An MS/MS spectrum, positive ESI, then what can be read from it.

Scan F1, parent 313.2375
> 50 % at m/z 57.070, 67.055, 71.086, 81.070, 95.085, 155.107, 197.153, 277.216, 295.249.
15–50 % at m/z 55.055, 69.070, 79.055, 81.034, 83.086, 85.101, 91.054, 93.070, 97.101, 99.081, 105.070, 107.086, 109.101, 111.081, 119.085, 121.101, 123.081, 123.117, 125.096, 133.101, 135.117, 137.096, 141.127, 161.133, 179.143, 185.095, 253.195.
A weak lead: FA 18:2;O2, C18H32O4, [M+H]+. RT 397 s.
Peaks:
- 55.055 = C4H7+
- 57.070 = C4H9+
- 67.055 = C5H7+
- 69.070 = C5H9+
- 71.086 = C5H11+
- 79.055 = C6H7+
- 81.034 = C5H5O+
- 81.070 = C6H9+
- 83.086 = C6H11+
- 85.101 = C6H13+
- 91.054 = C7H7+
- 93.070 = C7H9+
- 95.085 = C7H11+
- 97.101 = C7H13+
- 99.081 = C6H11O+
- 105.070 = C8H9+
- 107.086 = C8H11+
- 109.101 = C8H13+
- 111.081 = C7H11O+
- 119.085 = C9H11+
- 123.081 = C8H11O+
- 123.117 = C9H15+
- 125.096 = C8H13O+
- 133.101 = C10H13+
- 135.117 = C10H15+
- 137.096 = C9H13O+
- 141.127 = C9H17O+
- 155.107 = C9H15O2+
- 161.133 = C12H17+
- 179.143 = C12H19O+
- 197.153 = C12H21O2+
- 277.216 = C18H29O2+ loss of 2 H2O

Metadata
Source given for the study: environmental samples
Acquired on: Q Exactive
Method: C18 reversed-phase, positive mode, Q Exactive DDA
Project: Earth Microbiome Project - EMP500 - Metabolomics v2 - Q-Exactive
